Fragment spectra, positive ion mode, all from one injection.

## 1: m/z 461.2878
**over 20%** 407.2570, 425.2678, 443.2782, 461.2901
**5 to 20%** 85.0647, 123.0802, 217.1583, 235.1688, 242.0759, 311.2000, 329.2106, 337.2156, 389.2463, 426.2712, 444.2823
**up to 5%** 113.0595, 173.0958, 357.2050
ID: Precursor loses H2O to 443.2782, 2 H2O to 425.2678, 3 H2O to 407.2570. Fragment formulas: 443.2782 C27H39O5+, 425.2678 C27H37O4+. C27H41O6+; most likely C27H40O6 as [M+H]+. No structure assigned. Class: Steroids and steroid derivatives. tR 3.9 min.

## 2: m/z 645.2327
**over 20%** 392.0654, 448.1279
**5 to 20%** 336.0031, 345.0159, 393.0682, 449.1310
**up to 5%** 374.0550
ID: Best ion formula, uncertain: C33H39O13+. The selected precursor is its M+2 isotope peak. tR 3.9 min.

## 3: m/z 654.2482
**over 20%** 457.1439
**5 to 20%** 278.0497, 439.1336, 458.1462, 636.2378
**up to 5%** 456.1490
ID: Tentative formulas, best first: C29H40N3O14+ (94% of fragment height). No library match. tR 3.9 min.

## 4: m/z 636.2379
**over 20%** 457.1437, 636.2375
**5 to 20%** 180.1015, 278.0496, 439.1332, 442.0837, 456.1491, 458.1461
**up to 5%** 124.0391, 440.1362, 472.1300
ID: Low-mass fragments fit 124.0391 C6H6NO2+. Tentative formulas, best first: C29H38N3O13+ (100% of fragment height). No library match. tR 3.9 min.

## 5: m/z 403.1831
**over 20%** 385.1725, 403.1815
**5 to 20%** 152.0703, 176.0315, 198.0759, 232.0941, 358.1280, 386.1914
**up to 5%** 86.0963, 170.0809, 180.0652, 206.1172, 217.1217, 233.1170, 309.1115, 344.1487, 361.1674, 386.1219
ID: Precursor loses H2O to 385.1725. Fragment formulas: 385.1725 C19H26N2NaO5+, 232.0941 C11H15NNaO3+, 176.0315 C7H7NNaO3+. Best ion formula, uncertain: C19H28N2NaO6+. tR 4.0 min.

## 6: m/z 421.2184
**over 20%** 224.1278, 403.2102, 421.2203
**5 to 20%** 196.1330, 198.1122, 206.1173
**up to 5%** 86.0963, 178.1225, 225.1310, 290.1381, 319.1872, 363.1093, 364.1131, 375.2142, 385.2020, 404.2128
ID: Best ion formula, uncertain: C21H34NaO7+. A better scan would help confirm this. tR 4.0 min.

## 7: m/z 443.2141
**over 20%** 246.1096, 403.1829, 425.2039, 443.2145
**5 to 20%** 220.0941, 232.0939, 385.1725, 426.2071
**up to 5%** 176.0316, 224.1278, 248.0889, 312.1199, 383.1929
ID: Precursor loses H2O to 425.2039. Assigned ions: 425.2039 C22H30N2NaO5+, 403.1829 C19H28N2NaO6+, 246.1096 C12H17NNaO3+. C22H32N2NaO6+; most likely C22H32N2O6 as [M+Na]+. No structure assigned. tR 4.0 min.

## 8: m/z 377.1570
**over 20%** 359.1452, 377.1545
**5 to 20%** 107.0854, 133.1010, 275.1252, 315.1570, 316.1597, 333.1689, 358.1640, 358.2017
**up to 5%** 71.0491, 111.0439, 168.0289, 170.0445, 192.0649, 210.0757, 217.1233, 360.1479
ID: C18H26NaO7+; most likely C18H26O7 as [M+Na]+. No structure assigned. A better scan would help confirm this. tR 4.0 min.

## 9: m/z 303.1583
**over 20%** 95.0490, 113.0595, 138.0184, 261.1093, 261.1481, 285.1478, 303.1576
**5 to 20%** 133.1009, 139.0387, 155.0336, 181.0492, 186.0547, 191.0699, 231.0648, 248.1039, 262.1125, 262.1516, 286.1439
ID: Precursor loses H2O to 285.1478, C2H2O to 261.1481. Main product ions: 285.1478 C18H21O3+, 261.1481 C16H21O3+, 95.0490 C6H7O+. Composition C18H23O4+; not identified further. tR 4.0 min.

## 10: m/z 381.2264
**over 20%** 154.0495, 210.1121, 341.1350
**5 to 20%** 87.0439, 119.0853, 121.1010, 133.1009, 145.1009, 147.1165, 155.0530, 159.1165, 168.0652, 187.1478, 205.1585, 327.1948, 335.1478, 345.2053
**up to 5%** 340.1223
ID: Precursor loses 2 H2O to 345.2053. Fragments: 345.2053 C21H29O4+, 187.1478 C14H19+, 145.1009 C11H13+, 121.1010 C9H13+. C21H33O6+; most likely C21H32O6 as [M+H]+. No structure assigned. Much of the strong signal is not assigned to this ion. tR 4.0 min.

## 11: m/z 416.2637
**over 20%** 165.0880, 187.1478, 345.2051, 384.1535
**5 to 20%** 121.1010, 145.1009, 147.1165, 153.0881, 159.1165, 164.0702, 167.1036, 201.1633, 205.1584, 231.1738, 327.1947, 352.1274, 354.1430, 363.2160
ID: Best ion formula, uncertain: C21H38NO7+. A better scan would help confirm this. Much of the strong signal is not assigned to this ion. tR 4.1 min.

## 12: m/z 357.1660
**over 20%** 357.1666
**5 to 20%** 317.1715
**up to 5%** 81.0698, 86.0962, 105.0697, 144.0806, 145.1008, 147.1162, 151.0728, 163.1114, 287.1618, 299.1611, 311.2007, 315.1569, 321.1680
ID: Best ion formula, uncertain: C19H26NaO5+. Another ion of the same compound would help confirm this. tR 4.1 min.

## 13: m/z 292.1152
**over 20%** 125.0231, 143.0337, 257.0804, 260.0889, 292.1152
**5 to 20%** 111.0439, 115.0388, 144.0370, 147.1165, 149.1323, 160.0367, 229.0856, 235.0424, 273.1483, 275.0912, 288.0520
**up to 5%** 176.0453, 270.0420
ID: Precursor loses CH4O to 260.0889. C13H19NNaO5+; most likely C13H19NO5 as [M+Na]+. No structure assigned. A better scan would help confirm this. tR 4.1 min.

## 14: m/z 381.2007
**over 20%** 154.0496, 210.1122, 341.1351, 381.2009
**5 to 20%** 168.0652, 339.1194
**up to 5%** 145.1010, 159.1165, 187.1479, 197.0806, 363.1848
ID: Best ion formula, uncertain: C19H29N2O6+. A better scan would help confirm this. tR 4.1 min.

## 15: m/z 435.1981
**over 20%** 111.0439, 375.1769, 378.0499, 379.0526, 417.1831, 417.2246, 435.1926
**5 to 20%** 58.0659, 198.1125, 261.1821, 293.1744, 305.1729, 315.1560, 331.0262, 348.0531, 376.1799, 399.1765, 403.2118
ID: Precursor loses 2 H2O to 399.1765, C2H4O2 to 375.1769. Low-mass fragments fit 111.0439 C6H7O2+. Formula: undetermined. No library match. tR 4.1 min.

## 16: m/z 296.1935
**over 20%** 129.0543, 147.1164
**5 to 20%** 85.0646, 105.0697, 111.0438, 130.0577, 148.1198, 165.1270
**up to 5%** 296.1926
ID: Low-mass fragments fit 129.0543 C6H9O3+, 85.0646 C5H9O+. Formula: undetermined. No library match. tR 4.1 min.

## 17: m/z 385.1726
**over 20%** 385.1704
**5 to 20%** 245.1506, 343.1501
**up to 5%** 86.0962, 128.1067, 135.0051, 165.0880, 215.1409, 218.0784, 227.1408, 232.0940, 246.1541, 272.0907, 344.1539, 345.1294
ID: Fragments: 343.1501 C18H24NaO5+, 245.1506 C14H22NaO2+, 86.0962 C5H12N+. Best ion formula, uncertain: C19H26N2NaO5+. tR 4.2 min.

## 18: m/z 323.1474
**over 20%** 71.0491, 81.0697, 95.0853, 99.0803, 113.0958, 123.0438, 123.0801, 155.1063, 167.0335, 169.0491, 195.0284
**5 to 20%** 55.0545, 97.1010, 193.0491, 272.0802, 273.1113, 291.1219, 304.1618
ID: Precursor loses CH4O to 291.1219. Main product ions: 123.0801 C8H11O+, 95.0853 C7H11+, 81.0697 C6H9+. [M+H]+ of C17H22O6; best candidate, uncertain: COC1CCCC(C)OC(=O)Cc2cc(O)cc(O)c2C(=O)C1. tR 4.2 min.
Possible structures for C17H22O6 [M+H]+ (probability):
COC1CCCC(C)OC(=O)Cc2cc(O)cc(O)c2C(=O)C1 (58%)
COC1CCC(=O)c2c(O)cc(O)cc2CC(=O)OC(C)CC1 (5%)
other (37%)

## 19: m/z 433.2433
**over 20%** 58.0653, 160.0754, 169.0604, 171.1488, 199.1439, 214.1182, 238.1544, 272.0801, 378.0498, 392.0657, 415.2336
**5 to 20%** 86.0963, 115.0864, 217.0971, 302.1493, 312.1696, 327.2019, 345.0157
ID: Precursor loses H2O to 415.2336. C22H33N4O5+; most likely C22H32N4O5 as [M+H]+. No structure assigned. tR 4.2 min.
Possible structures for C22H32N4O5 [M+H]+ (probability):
CC(C)CC1NC(=O)C(C)N(C)C(=O)CNC(=O)C(C(O)c2ccccc2)N(C)C1=O (22%)
other (78%)

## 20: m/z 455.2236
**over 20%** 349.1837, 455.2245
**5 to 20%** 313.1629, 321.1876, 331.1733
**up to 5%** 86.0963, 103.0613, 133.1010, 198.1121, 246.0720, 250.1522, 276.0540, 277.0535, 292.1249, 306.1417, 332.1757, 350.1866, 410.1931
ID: Main product ions: 349.1837 C15H26N4NaO4+, 331.1733 C15H24N4NaO3+, 313.1629 C15H22N4NaO2+. C22H32N4NaO5+; most likely C22H32N4O5 as [M+Na]+. No structure assigned. tR 4.2 min.
Possible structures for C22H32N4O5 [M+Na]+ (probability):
CC(C)CC1NC(=O)C(C)N(C)C(=O)CNC(=O)C(C(O)c2ccccc2)N(C)C1=O (51%)
other (49%)

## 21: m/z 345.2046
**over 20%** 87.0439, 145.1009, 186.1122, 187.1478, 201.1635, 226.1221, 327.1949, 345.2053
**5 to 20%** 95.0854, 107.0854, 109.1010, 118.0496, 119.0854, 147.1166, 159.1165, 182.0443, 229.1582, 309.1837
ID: Precursor loses H2O to 327.1949, 2 H2O to 309.1837. Peaks explained: 327.1949 C21H27O3+, 201.1635 C15H21+, 187.1478 C14H19+, 147.1166 C11H15+, 145.1009 C11H13+, 87.0439 C4H7O2+. C21H29O4+; most likely C21H28O4 as [M+H]+. No structure assigned. tR 4.2 min.

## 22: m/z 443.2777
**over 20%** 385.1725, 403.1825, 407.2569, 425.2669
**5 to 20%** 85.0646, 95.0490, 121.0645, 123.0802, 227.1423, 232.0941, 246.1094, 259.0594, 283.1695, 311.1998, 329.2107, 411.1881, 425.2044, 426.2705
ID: Precursor loses H2O to 425.2669, 2 H2O to 407.2569. Fragments: 425.2669 C27H37O4+, 407.2569 C27H35O3+. C27H39O5+; most likely C27H38O5 as [M+H]+. No structure assigned. tR 4.2 min.

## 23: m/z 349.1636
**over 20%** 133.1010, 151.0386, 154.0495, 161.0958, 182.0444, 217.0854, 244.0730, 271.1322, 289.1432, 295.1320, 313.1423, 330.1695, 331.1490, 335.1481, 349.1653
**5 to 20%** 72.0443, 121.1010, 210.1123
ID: Precursor loses 2 H2O to 313.1423, 3 H2O to 295.1320, C2H4O2 to 289.1432. C19H25O6+; most likely C19H24O6 as [M+H]+. No structure assigned. A better scan would help confirm this. tR 4.2 min.

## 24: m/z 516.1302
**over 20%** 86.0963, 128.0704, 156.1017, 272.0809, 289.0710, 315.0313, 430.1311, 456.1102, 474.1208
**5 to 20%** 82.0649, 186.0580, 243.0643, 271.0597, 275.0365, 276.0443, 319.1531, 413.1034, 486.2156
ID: Precursor loses C2H2O to 474.1208, C2H4O2 to 456.1102, C3H2O3 to 430.1311. Low-mass fragments fit 156.1017 C8H14NO2+, 128.0704 C6H10NO2+, 86.0963 C5H12N+. Often a marker: 86.0963 (leucine or isoleucine immonium); isomers are possible. Tentative formulas, best first: C25H26NO9S+ (91% of fragment height). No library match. tR 4.2 min.

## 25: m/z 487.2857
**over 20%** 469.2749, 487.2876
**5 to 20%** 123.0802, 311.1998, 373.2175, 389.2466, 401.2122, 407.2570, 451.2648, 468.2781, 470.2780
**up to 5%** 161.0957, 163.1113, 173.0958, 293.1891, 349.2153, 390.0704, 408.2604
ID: Precursor loses H2O to 469.2749. Low-mass fragments fit 123.0802 C8H11O+. Tentative formulas, best first: C29H43O4S+ (80% of fragment height). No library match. tR 4.2 min.

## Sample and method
Species: Alternaria
Instrument: Q Exactive
Sample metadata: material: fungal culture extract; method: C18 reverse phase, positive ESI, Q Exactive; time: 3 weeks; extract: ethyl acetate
Study: Chemical and Genetic Fungal Diversity
